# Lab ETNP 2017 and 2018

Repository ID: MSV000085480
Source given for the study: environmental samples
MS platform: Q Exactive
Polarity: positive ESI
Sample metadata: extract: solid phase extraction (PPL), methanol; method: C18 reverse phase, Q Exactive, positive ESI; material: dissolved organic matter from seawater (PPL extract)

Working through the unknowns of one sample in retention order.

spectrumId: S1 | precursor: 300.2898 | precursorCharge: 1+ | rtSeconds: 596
300.2901=999 C18H38NO2+ precursor
104.0706=198 C4H10NO2+
282.2792=167 C18H36NO+ loss of H2O
265.2164=163
95.0854=39 C7H11+
85.1013=23 C6H13+
109.1013=23 C8H13+
83.0858=21 C6H11+
81.0700=19 C6H9+
209.0839=19
-> C18H38NO2+; most likely C18H37NO2 as [M+H]+. No structure assigned.

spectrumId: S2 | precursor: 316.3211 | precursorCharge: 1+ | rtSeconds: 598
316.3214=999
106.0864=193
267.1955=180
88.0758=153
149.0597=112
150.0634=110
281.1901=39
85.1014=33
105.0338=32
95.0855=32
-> Composition C19H42NO2+; not identified further.

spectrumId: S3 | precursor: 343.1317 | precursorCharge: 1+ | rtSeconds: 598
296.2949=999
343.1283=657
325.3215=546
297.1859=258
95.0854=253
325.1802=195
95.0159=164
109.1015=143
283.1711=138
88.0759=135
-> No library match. No confident formula. Low-mass fragments fit 109.1015 C8H13+, 95.0854 C7H11+, 88.0759 C4H10NO+.

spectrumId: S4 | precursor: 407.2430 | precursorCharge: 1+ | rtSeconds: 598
357.2061=999 C22H29O4+ loss of CH6O2
301.1819=436
329.2119=419 C21H29O3+ loss of C2H6O3
287.1276=311
157.1018=146 C12H13+
375.2168=131 C22H31O5+ loss of CH4O
231.1015=120 C14H15O3+
119.0856=113 C9H11+
311.2012=110 C21H27O2+ loss of C2H8O4
259.1336=108 C16H19O3+
-> C23H35O6+; most likely C23H34O6 as [M+H]+. No structure assigned.

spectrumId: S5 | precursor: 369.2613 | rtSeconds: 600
369.2607=999 C19H38NaO5+ precursor
324.3254=236
119.0857=180 C9H11+
351.1958=175
81.0702=166 C6H9+
323.2005=163
133.1012=149 C10H13+
107.0857=144 C8H11+
105.0698=142 C8H9+
109.1012=141 C8H13+
-> C19H38NaO5+; most likely C19H38O5 as [M+Na]+. No structure assigned. Likely class: Fatty Acyls. This ion alone may not settle the call.

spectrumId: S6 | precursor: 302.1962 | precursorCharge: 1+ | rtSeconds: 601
284.2951=999
253.1437=907 C14H21O4+ loss of CH7NO
167.1067=593 C10H15O2+
169.0862=565 C9H13O3+
267.1588=541 C15H23O4+ loss of H2O + NH3
225.1485=530 C13H21O3+ loss of C2H7NO2
211.1331=488 C12H19O3+ loss of C3H9NO2
95.0857=382 C7H11+
81.0701=256 C6H9+
254.2844=249
-> C15H28NO5+; most likely C15H24O5 as [M+NH4]+. No structure assigned.

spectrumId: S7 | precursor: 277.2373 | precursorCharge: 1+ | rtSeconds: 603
89.0598=999
165.0547=525
147.0441=411
151.0966=274 C6H15O4+
221.1174=251
85.1013=222 C6H13+
133.0860=183
203.1066=118
107.0703=58 C4H11O3+
259.1697=27
-> Tentatively 2-[2-(2-nonoxyethoxy)ethoxy]ethanol, CCCCCCCCCOCCOCCOCCO or a related isomer (C15H32O4, [M+H]+).
Possible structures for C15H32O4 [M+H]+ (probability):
- 2-[2-(2-nonoxyethoxy)ethoxy]ethanol, CCCCCCCCCOCCOCCOCCO: 0.42
- 2-[2-[2-(3-methyloctoxy)ethoxy]ethoxy]ethanol, CCCCCC(C)CCOCCOCCOCCO: 0.03
- something else: 0.55

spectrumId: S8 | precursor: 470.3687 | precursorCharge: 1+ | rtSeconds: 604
89.0598=999 C4H9O2+
133.0860=664 C6H13O3+
85.1015=233 C6H13+
177.1126=140 C8H17O4+
327.1998=131
453.3392=128
215.2021=109
171.1743=80 C11H23O+
95.0858=73 C7H11+
453.2617=71
-> Tentatively CCCCCCCCCOCCOCCOCCOCCOCCOCCOCCO (C23H48O8, [M+NH4]+). Likely class: Organooxygen compounds.
Possible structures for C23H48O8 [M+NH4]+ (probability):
- CCCCCCCCCOCCOCCOCCOCCOCCOCCOCCO: 0.61
- something else: 0.39

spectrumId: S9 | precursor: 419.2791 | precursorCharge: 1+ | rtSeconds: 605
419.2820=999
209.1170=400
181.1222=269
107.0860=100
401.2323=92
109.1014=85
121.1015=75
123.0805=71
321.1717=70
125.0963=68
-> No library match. Candidate ion formulas, none certain: C25H39O5+ (71% of fragment height). Top candidate: [M+H]+ of C25H38O5. Assuming C25H39O5+: fragments: 209.1170 C12H17O3+, 181.1222 C11H17O2+, 125.0963 C8H13O+, 123.0805 C8H11O+, 121.1015 C9H13+, 109.1014 C8H13+, 107.0860 C8H11+.

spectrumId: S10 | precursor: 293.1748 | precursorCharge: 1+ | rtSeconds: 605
237.1124=999 C13H17O4+ loss of C4H8
209.1173=489 C12H17O3+ loss of C5H8O
181.0496=422 C9H9O4+
153.0548=164 C8H9O3+
191.1067=100 C12H15O2+
219.1021=100 C13H15O3+ loss of C4H10O
111.0442=88 C6H7O2+
275.2012=54
293.1761=54 C17H25O4+ precursor
195.1022=51 C11H15O3+ loss of C6H10O
-> C17H25O4+; most likely C17H24O4 as [M+H]+. No structure assigned.

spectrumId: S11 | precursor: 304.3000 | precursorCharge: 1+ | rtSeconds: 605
304.3001=999 C21H38N+ precursor
91.0543=510 C7H7+
212.2374=296 C14H30N+ loss of C7H8
-> [M]+ of C21H38N: Benzododecinium, CCCCCCCCCCCC[N+](C)(C)Cc1ccccc1, or an isomer much like it. Likely class: Benzene and substituted derivatives.
Possible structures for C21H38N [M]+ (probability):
- Benzododecinium, CCCCCCCCCCCC[N+](C)(C)Cc1ccccc1: 0.97
- something else: 0.03

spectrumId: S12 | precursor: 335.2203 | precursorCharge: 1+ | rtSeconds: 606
335.2199=999 C20H31O4+ precursor
187.0097=882
317.2106=141 C20H29O3+ loss of H2O
289.2161=138 C19H29O2+ loss of CH2O2
95.0856=119 C7H11+
116.0529=113
159.1171=113 C12H15+
121.1011=109 C9H13+
109.1014=102 C8H13+
123.0804=99 C8H11O+
-> Tentative composition C20H31O4+. A better scan would help confirm this.

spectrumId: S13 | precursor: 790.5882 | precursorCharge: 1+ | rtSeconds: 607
117.0911=999 C6H13O2+
175.1331=378 C9H19O3+
115.0754=141 C6H11O2+
233.1753=125 C12H25O4+
101.0961=67 C6H13O+
97.0651=47 C6H9O+
99.0804=46 C6H11O+
564.4583=39
554.8085=35
414.2873=33
-> Likely CC(O)COC(C)COC(C)COC(C)COC(C)COC(C)COC(C)COC(C)COC(C)COC(C)COC(C)COC(C)COC(C)CO (C39H80O14, [M+NH4]+). Likely class: Organooxygen compounds.
Possible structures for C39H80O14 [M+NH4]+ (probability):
- CC(O)COC(C)COC(C)COC(C)COC(C)COC(C)COC(C)COC(C)COC(C)COC(C)COC(C)COC(C)COC(C)CO: 0.75
- something else: 0.25

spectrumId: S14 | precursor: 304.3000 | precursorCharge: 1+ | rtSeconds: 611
304.3001=999 C21H38N+ precursor
91.0543=469 C7H7+
212.2374=255 C14H30N+ loss of C7H8
-> [M]+ of C21H38N: Benzododecinium, CCCCCCCCCCCC[N+](C)(C)Cc1ccccc1, or an isomer much like it. Likely class: Benzene and substituted derivatives.
Possible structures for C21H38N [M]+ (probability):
- Benzododecinium, CCCCCCCCCCCC[N+](C)(C)Cc1ccccc1: 0.97
- something else: 0.03

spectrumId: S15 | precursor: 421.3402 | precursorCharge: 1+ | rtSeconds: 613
421.3403=999 C23H46N2NaO3+ precursor
363.3341=487 C21H44N2NaO+ loss of C2H2O2
126.0528=473 C4H9NNaO2+
318.2771=445 C19H37NNaO+
296.2952=204 C19H38NO+
93.0700=60 C7H9+
81.0702=57 C6H9+
157.1014=53 C12H13+
109.1013=48 C8H13+
133.1014=48 C10H13+
-> Likely pendecamaine, CCCCCCCCCCCCCCCC(=O)NCCC[N+](C)(C)CC(=O)[O-] or a close isomer (C23H46N2O3, [M+Na]+).
Possible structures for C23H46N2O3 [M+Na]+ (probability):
- pendecamaine, CCCCCCCCCCCCCCCC(=O)NCCC[N+](C)(C)CC(=O)[O-]: 0.76
- something else: 0.24

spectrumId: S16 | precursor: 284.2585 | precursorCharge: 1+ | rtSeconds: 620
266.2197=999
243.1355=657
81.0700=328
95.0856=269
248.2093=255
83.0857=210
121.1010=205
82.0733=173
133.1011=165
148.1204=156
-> Tentative composition C17H34NO2+.

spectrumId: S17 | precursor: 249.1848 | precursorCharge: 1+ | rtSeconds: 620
249.1850=999 C16H25O2+ precursor
193.1223=680 C12H17O2+ from *c1cc(C(C)=O)cc(C(C)(C)C)c1O
137.0597=107 C8H9O2+
-> Likely 3',5'-Bis(tert-butyl)-4'-hydroxyacetophenone, CC(=O)c1cc(C(C)(C)C)c(O)c(C(C)(C)C)c1 (C16H24O2, [M+H]+).
Possible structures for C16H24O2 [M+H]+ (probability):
- 3',5'-Bis(tert-butyl)-4'-hydroxyacetophenone, CC(=O)c1cc(C(C)(C)C)c(O)c(C(C)(C)C)c1: 0.86
- 1-(3,5-dibutyl-4-hydroxyphenyl)ethanone, CCCCc1cc(C(C)=O)cc(CCCC)c1O: 0.04
- something else: 0.10

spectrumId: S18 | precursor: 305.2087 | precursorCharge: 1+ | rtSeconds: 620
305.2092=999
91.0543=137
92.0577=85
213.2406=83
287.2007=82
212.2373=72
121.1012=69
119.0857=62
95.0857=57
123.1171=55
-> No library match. No confident formula. Low-mass fragments fit 123.1171 C9H15+, 121.1012 C9H13+, 95.0857 C7H11+, 91.0543 C7H7+. Possible markers: 91.0543 (benzyl or tropylium).

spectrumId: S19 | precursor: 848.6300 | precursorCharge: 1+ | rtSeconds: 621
117.0910=999 C6H13O2+
175.1330=357 C9H19O3+
115.0756=250 C6H11O2+
233.1748=107 C12H25O4+
101.0962=92 C6H13O+
499.9250=55
154.8786=52
79.8876=37
-> Likely CC(O)COC(C)COC(C)COC(C)COC(C)COC(C)COC(C)COC(C)COC(C)COC(C)COC(C)COC(C)COC(C)COC(C)CO (C42H86O15, [M+NH4]+). Likely class: Organooxygen compounds.
Possible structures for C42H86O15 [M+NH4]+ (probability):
- CC(O)COC(C)COC(C)COC(C)COC(C)COC(C)COC(C)COC(C)COC(C)COC(C)COC(C)COC(C)COC(C)COC(C)CO: 0.77
- something else: 0.23

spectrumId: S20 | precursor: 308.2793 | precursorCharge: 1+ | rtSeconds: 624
89.0598=999
151.0966=688 C6H15O4+
133.0860=267
85.1013=236 C6H13+
291.2531=208 C16H35O4+ loss of NH3
107.0703=80 C4H11O3+
229.2165=28
-> Tentatively 2-[2-(2-decoxyethoxy)ethoxy]ethanol, CCCCCCCCCCOCCOCCOCCO or a related isomer (C16H34O4, [M+NH4]+). Likely class: Organooxygen compounds.
Possible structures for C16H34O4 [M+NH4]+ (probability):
- 2-[2-(2-decoxyethoxy)ethoxy]ethanol, CCCCCCCCCCOCCOCCOCCO: 0.56
- 2-[2-[2-(8-methylnonoxy)ethoxy]ethoxy]ethanol, CC(C)CCCCCCCOCCOCCOCCO: 0.11
- something else: 0.33

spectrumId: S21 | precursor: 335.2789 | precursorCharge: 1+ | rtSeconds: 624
89.0598=999
184.9417=343
133.0858=331
85.1013=293 C6H13+
236.1200=245
95.0855=231 C7H11+
195.1225=195 C8H19O5+
221.0958=179
264.2404=171
81.0700=165 C6H9+
-> Tentative composition C18H39O5+.
Possible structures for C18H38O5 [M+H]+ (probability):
- 2-[2-[2-(2-decoxyethoxy)ethoxy]ethoxy]ethanol, CCCCCCCCCCOCCOCCOCCOCCO: 0.14
- 2-[2-[2-[2-(3-methylnonoxy)ethoxy]ethoxy]ethoxy]ethanol, CCCCCCC(C)CCOCCOCCOCCOCCO: 0.05
- 2-[2-[2-[2-(6-methylnonoxy)ethoxy]ethoxy]ethoxy]ethanol, CCCC(C)CCCCCOCCOCCOCCOCCO: 0.04
- 2-[2-[2-[2-(4-methylnonoxy)ethoxy]ethoxy]ethoxy]ethanol, CCCCCC(C)CCCOCCOCCOCCOCCO: 0.03
- something else: 0.74

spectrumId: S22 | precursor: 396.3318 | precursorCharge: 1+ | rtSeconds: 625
89.0598=999 C4H9O2+
355.1526=722
133.0860=565 C6H13O3+
396.3330=424 C20H46NO6+ precursor
379.3060=354 C20H43O6+ loss of NH3
85.1013=233 C6H13+
239.1487=220 C10H23O6+
142.9381=153
355.1913=94
81.0704=91 C6H9+
-> Tentatively 2-[2-[2-[2-(2-decoxyethoxy)ethoxy]ethoxy]ethoxy]ethanol, CCCCCCCCCCOCCOCCOCCOCCOCCO or a related isomer (C20H42O6, [M+NH4]+).
Possible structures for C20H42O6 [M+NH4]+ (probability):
- 2-[2-[2-[2-(2-decoxyethoxy)ethoxy]ethoxy]ethoxy]ethanol, CCCCCCCCCCOCCOCCOCCOCCOCCO: 0.32
- CCCCCCC(C)CCOCCOCCOCCOCCOCCO: 0.05
- CCCCCCCC(C)COCCOCCOCCOCCOCCO: 0.03
- something else: 0.60

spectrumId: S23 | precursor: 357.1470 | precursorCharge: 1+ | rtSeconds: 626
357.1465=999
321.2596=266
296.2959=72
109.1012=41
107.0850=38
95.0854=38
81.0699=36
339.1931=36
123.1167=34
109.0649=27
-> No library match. No confident formula. Low-mass fragments fit 123.1167 C9H15+, 109.1012 C8H13+, 109.0649 C7H9O+, 95.0854 C7H11+, 81.0699 C6H9+.

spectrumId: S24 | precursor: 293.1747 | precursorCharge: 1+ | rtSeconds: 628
237.1123=999 C13H17O4+ loss of C4H8
293.1758=898 C17H25O4+ precursor
209.1172=369 C12H17O3+ loss of C5H8O
181.0496=323 C9H9O4+
191.1071=125 C12H15O2+
153.0546=113 C8H9O3+
219.1021=99 C13H15O3+ loss of C4H10O
111.0439=85 C6H7O2+
251.1294=59
109.1013=51 C8H13+
-> C17H25O4+; most likely C17H24O4 as [M+H]+. No structure assigned.

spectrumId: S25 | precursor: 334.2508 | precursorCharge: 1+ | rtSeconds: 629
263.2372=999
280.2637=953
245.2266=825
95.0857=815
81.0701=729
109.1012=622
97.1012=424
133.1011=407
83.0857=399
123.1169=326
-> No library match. No confident formula. Low-mass fragments fit 133.1011 C10H13+, 123.1169 C9H15+, 109.1012 C8H13+, 97.1012 C7H13+, 95.0857 C7H11+, 83.0857 C6H11+, 81.0701 C6H9+.

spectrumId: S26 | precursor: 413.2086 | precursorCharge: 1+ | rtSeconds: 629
357.1464=999 C17H26O6P+ loss of C4H8
83.0492=386 C5H7O+
301.0823=247
283.1101=240 C14H20O4P+
227.0456=231
175.0151=104 C6H8O4P+
81.0701=100 C6H9+
133.1014=85 C10H13+
109.1011=83 C8H13+
121.1011=75 C9H13+
-> Tentative composition C21H34O6P+.

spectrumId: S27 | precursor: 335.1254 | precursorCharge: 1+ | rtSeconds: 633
335.1248=999 C19H20NaO4+ precursor
81.0703=698 C6H9+
95.0857=636 C7H11+
109.1013=528 C8H13+
123.1167=486 C9H15+
107.0857=429 C8H11+
121.1015=408 C9H13+
123.0810=361 C8H11O+
147.1172=359 C11H15+
119.0854=348 C9H11+
-> Likely Benzyl butyl phthalate, CCCCOC(=O)c1ccccc1C(=O)OCc1ccccc1 or a close isomer (C19H20O4, [M+Na]+). Likely class: Benzene and substituted derivatives. This ion alone may not settle the call.

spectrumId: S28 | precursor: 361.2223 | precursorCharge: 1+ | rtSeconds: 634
129.0182=999 C5H5O4+
185.0809=440 C9H13O4+
157.0130=77 C6H5O5+
109.1015=49 C8H13+
139.0029=43
343.2271=33
95.0856=32
121.1010=30
105.0336=30
83.0856=29
-> Likely Tributyl citrate, CCCCOC(=O)CC(O)(CC(=O)OCCCC)C(=O)OCCCC (C18H32O7, [M+H]+). Likely class: Carboxylic acids and derivatives.
Possible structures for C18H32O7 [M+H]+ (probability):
- Tributyl citrate, CCCCOC(=O)CC(O)(CC(=O)OCCCC)C(=O)OCCCC: 0.79
- tris(2-methylpropyl) 2-hydroxypropane-1,2,3-tricarboxylate, CC(C)COC(=O)CC(O)(CC(=O)OCC(C)C)C(=O)OCC(C)C: 0.05
- something else: 0.16

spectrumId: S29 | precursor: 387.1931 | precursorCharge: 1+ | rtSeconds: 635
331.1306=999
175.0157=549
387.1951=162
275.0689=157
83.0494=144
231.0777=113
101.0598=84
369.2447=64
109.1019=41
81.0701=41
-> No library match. Candidate ion formulas, none certain: C19H32O6P+ (73% of fragment height). Losses from the precursor: C4H8 to 331.1306. Low-mass fragments fit 101.0598 C5H9O2+, 83.0494 C5H7O+.

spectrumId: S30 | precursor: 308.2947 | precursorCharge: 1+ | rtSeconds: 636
95.0855=999 C7H11+
81.0701=799 C6H9+
109.1012=558 C8H13+
291.2681=501 C20H35O+ loss of NH3
97.1013=466 C7H13+
83.0857=445 C6H11+
273.2574=398 C20H33+ loss of H2O + NH3
123.1167=276 C9H15+
121.1015=274 C9H13+
133.1013=262 C10H13+
-> C20H38NO+; most likely C20H37NO as [M+H]+. No structure assigned.
